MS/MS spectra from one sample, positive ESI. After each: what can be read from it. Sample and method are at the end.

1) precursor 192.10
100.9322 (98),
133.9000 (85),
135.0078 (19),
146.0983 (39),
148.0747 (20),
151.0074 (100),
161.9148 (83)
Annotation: Reads as inorganic or metal-containing ion. A better scan would help confirm this. Elutes at 7.7 min.

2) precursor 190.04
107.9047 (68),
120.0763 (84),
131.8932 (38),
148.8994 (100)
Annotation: Reads as inorganic or metal-containing ion. A better scan would help confirm this. Elutes at 7.7 min.

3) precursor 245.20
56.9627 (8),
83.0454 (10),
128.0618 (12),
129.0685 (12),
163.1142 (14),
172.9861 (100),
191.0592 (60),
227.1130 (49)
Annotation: Reads as inorganic or metal-containing ion. A better scan would help confirm this. Elutes at 7.7 min.

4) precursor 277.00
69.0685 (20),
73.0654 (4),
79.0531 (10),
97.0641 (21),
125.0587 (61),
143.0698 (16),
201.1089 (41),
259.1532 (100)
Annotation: Reads as inorganic or metal-containing ion. A better scan would help confirm this. Elutes at 7.7 min.

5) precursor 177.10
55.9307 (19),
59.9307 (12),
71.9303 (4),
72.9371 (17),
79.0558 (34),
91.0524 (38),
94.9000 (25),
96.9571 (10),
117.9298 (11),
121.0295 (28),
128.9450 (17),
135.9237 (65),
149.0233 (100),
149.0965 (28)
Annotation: Reads as inorganic or metal-containing ion. A better scan would help confirm this. Elutes at 7.8 min.

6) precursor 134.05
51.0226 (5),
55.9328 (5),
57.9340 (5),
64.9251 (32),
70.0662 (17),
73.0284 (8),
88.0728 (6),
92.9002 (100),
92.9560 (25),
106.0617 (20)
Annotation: Reads as inorganic or metal-containing ion. A better scan would help confirm this. Elutes at 7.7 min.

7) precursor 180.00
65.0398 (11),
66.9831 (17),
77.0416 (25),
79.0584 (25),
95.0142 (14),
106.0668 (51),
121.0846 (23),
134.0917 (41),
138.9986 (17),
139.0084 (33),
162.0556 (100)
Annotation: Reads as inorganic or metal-containing ion. A better scan would help confirm this. Elutes at 7.7 min.

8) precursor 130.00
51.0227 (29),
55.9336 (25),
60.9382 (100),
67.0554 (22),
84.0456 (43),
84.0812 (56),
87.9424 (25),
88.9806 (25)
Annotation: Reads as inorganic or metal-containing ion. A better scan would help confirm this. Elutes at 7.7 min.

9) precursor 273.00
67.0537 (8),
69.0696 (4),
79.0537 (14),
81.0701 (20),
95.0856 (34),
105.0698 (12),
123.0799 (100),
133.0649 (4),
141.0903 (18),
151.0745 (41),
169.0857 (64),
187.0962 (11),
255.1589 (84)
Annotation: No annotation. Elutes at 7.7 min.

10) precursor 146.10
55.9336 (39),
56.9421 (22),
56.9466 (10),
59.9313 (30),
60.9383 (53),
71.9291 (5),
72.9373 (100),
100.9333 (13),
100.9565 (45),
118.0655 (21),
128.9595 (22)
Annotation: Reads as inorganic or metal-containing ion. Elutes at 7.7 min.

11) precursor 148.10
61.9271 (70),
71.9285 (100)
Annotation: Reads as inorganic or metal-containing ion. A better scan would help confirm this. Elutes at 7.7 min.

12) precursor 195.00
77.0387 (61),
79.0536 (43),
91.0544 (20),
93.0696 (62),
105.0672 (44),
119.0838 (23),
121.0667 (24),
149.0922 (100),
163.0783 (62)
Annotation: Unassigned. Elutes at 7.7 min.

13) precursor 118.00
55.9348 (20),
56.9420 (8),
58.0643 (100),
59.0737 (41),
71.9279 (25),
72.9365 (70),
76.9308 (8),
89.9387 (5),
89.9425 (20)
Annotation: Reads as inorganic or metal-containing ion. Elutes at 7.7 min.

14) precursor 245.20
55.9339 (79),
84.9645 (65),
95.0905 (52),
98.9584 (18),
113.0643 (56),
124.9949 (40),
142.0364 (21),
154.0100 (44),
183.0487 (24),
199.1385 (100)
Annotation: Reads as inorganic or metal-containing ion. A better scan would help confirm this. Elutes at 7.7 min.

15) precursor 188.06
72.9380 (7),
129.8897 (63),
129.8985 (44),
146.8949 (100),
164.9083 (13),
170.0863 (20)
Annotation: Reads as inorganic or metal-containing ion. Elutes at 7.7 min.

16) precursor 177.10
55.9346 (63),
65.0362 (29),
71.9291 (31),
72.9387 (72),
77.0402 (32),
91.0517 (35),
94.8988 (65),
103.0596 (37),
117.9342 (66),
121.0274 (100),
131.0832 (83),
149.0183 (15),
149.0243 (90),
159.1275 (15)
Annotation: Reads as inorganic or metal-containing ion. A better scan would help confirm this. Elutes at 7.7 min.

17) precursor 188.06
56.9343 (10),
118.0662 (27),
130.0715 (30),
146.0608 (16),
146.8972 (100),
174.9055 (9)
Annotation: Reads as inorganic or metal-containing ion. A better scan would help confirm this. Elutes at 7.7 min.

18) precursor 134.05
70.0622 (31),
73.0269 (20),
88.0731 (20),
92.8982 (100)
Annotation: Reads as inorganic or metal-containing ion. A better scan would help confirm this. Elutes at 7.7 min.

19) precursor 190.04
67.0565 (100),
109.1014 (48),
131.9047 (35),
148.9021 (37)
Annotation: Reads as inorganic or metal-containing ion. A better scan would help confirm this. Elutes at 7.7 min.

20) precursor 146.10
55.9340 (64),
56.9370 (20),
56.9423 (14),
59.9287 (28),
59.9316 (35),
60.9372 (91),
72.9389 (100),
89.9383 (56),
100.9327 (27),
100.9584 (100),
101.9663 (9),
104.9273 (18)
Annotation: Reads as inorganic or metal-containing ion. Elutes at 7.7 min.

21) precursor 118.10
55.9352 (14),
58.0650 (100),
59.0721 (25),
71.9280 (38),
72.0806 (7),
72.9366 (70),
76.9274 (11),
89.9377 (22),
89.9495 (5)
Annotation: Unknown. Elutes at 7.7 min.

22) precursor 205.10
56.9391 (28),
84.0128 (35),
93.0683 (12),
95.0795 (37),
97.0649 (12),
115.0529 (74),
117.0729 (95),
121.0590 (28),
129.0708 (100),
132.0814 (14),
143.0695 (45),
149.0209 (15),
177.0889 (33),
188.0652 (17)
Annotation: Reads as inorganic or metal-containing ion. A better scan would help confirm this. Elutes at 7.7 min.

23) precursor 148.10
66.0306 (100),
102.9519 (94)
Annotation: Reads as inorganic or metal-containing ion. A better scan would help confirm this. Elutes at 7.7 min.

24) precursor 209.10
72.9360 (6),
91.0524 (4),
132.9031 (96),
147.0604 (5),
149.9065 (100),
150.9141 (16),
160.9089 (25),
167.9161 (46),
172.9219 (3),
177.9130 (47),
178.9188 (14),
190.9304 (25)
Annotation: Reads as inorganic or metal-containing ion. Elutes at 7.7 min.

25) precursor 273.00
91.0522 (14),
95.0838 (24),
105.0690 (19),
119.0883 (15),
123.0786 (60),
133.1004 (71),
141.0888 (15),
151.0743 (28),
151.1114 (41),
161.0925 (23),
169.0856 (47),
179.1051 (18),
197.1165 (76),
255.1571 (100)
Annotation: No annotation. Elutes at 7.7 min.

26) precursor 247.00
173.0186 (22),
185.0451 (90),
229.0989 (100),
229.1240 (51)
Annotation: Reads as inorganic or metal-containing ion. A better scan would help confirm this. Elutes at 7.7 min.

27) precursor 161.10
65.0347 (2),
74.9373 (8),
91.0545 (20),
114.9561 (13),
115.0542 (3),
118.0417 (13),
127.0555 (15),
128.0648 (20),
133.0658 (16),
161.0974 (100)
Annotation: Reads as inorganic or metal-containing ion. A better scan would help confirm this. Elutes at 7.7 min.

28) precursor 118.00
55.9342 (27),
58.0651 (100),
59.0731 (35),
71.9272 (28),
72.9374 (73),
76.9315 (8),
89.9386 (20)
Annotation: Reads as inorganic or metal-containing ion. Elutes at 7.8 min.

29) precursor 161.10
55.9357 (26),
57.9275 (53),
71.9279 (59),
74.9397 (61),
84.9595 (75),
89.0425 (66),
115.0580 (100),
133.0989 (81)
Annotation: Reads as inorganic or metal-containing ion. A better scan would help confirm this. Elutes at 7.7 min.

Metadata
Source: Mus musculus
MS platform: ABI Sciex 5600 TripleTOF
Sample: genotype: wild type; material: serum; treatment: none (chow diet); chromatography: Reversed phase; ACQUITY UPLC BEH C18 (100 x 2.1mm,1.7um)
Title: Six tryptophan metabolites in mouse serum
